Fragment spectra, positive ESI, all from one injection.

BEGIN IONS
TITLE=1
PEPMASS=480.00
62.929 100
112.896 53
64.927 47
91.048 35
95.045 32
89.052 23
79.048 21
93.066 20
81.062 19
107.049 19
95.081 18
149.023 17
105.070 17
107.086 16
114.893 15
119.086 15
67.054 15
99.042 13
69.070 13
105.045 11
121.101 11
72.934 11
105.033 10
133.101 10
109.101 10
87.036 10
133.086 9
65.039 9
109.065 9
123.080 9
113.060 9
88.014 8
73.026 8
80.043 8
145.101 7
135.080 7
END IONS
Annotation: Small ions: 145.101 C11H13+, 135.080 C9H11O+, 133.101 C10H13+, 133.086 C6H13O3+, 123.080 C8H11O+, 121.101 C9H13+, 119.086 C9H11+, 113.060 C6H9O2+, 109.101 C8H13+, 109.065 C7H9O+, 107.086 C8H11+, 107.049 C7H7O+, 105.070 C8H9+, 105.045 C6H5N2+, 69.070 C5H9+, 67.054 C5H7+, 65.039 C5H5+. Retention time: 11.9 min.

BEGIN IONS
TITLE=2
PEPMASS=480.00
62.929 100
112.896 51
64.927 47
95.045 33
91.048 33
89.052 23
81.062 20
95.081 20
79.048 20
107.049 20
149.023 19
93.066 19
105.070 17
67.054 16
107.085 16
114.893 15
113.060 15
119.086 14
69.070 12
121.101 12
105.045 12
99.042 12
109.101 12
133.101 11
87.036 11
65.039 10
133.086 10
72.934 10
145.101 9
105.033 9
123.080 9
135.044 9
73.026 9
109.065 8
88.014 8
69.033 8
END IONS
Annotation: Small ions: 145.101 C11H13+, 133.101 C10H13+, 133.086 C6H13O3+, 123.080 C8H11O+, 121.101 C9H13+, 119.086 C9H11+, 113.060 C6H9O2+, 109.101 C8H13+, 109.065 C7H9O+, 107.085 C8H11+, 107.049 C7H7O+, 105.070 C8H9+, 105.045 C6H5N2+, 69.070 C5H9+, 69.033 C4H5O+, 67.054 C5H7+, 65.039 C5H5+. Retention time: 11.9 min.

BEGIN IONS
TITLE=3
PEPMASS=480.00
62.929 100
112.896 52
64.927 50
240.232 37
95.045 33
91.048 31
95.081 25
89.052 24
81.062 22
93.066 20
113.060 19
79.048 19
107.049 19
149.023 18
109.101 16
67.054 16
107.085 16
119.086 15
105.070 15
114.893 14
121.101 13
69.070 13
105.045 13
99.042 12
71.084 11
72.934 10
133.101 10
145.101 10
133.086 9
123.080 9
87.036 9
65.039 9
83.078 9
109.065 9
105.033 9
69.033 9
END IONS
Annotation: Small ions: 145.101 C11H13+, 133.101 C10H13+, 133.086 C6H13O3+, 123.080 C8H11O+, 121.101 C9H13+, 119.086 C9H11+, 113.060 C6H9O2+, 109.101 C8H13+, 109.065 C7H9O+, 107.085 C8H11+, 107.049 C7H7O+, 105.070 C8H9+, 105.045 C6H5N2+, 69.070 C5H9+, 69.033 C4H5O+, 67.054 C5H7+, 65.039 C5H5+. Retention time: 11.9 min.

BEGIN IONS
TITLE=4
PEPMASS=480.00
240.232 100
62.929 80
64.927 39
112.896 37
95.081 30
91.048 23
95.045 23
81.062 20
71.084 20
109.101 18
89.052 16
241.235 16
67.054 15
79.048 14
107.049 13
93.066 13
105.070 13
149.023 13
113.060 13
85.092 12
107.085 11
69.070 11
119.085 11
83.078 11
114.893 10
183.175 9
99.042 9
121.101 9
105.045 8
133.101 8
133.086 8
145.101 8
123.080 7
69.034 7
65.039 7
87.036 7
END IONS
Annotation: Small ions: 145.101 C11H13+, 133.101 C10H13+, 133.086 C6H13O3+, 123.080 C8H11O+, 121.101 C9H13+, 119.085 C9H11+, 113.060 C6H9O2+, 109.101 C8H13+, 107.085 C8H11+, 107.049 C7H7O+, 105.070 C8H9+, 105.045 C6H5N2+, 69.070 C5H9+, 69.034 C4H5O+, 67.054 C5H7+, 65.039 C5H5+. Retention time: 11.9 min.

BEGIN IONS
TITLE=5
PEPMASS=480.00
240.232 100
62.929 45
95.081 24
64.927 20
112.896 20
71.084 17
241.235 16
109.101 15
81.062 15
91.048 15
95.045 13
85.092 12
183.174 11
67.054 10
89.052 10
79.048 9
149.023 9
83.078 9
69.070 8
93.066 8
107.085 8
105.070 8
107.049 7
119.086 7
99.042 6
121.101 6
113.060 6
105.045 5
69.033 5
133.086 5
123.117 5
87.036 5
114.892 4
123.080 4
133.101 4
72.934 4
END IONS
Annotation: Small ions: 121.101 C9H13+, 119.086 C9H11+, 113.060 C6H9O2+, 109.101 C8H13+, 107.085 C8H11+, 107.049 C7H7O+, 105.070 C8H9+, 105.045 C6H5N2+, 69.070 C5H9+, 67.054 C5H7+. Retention time: 11.9 min.

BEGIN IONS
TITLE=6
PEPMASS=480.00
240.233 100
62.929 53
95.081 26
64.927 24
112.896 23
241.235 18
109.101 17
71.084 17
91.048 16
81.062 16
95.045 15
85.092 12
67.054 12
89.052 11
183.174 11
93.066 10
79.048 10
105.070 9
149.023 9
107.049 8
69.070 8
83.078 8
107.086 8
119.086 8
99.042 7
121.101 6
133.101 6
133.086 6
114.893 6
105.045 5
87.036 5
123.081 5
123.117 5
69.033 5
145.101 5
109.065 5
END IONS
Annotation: Small ions: 133.101 C10H13+, 133.086 C6H13O3+, 121.101 C9H13+, 119.086 C9H11+, 109.101 C8H13+, 107.086 C8H11+, 107.049 C7H7O+, 105.070 C8H9+, 105.045 C6H5N2+, 69.070 C5H9+, 67.054 C5H7+. Retention time: 11.9 min.

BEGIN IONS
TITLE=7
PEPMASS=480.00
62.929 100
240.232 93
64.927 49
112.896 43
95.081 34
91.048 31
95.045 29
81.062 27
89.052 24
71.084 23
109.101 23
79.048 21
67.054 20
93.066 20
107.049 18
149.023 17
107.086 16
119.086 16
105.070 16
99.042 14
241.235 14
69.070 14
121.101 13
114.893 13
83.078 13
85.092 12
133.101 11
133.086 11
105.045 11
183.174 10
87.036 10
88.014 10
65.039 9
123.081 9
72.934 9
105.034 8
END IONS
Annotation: Small ions: 133.101 C10H13+, 133.086 C6H13O3+, 123.081 C8H11O+, 121.101 C9H13+, 119.086 C9H11+, 109.101 C8H13+, 107.086 C8H11+, 107.049 C7H7O+, 105.070 C8H9+, 105.045 C6H5N2+, 69.070 C5H9+, 67.054 C5H7+, 65.039 C5H5+. Retention time: 11.9 min.

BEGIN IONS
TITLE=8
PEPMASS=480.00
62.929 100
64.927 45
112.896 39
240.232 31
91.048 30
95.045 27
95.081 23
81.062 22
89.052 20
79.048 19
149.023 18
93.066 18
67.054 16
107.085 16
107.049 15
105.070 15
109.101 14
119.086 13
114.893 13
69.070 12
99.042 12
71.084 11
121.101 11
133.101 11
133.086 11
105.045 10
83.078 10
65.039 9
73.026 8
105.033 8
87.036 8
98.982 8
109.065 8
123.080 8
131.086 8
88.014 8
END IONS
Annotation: Small ions: 133.101 C10H13+, 133.086 C6H13O3+, 131.086 C10H11+, 123.080 C8H11O+, 121.101 C9H13+, 119.086 C9H11+, 109.101 C8H13+, 109.065 C7H9O+, 107.085 C8H11+, 107.049 C7H7O+, 105.070 C8H9+, 105.045 C6H5N2+, 69.070 C5H9+, 67.054 C5H7+, 65.039 C5H5+. Retention time: 11.9 min.

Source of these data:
Species named by the depositors: Water
Preparation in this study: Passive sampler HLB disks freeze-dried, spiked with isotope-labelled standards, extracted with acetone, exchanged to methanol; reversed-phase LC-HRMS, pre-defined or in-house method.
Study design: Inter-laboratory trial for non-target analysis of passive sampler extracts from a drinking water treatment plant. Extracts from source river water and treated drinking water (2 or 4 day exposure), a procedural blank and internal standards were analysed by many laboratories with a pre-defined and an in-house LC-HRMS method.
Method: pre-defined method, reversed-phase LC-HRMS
Material: drinking water passive sampler extract
Tags: Network
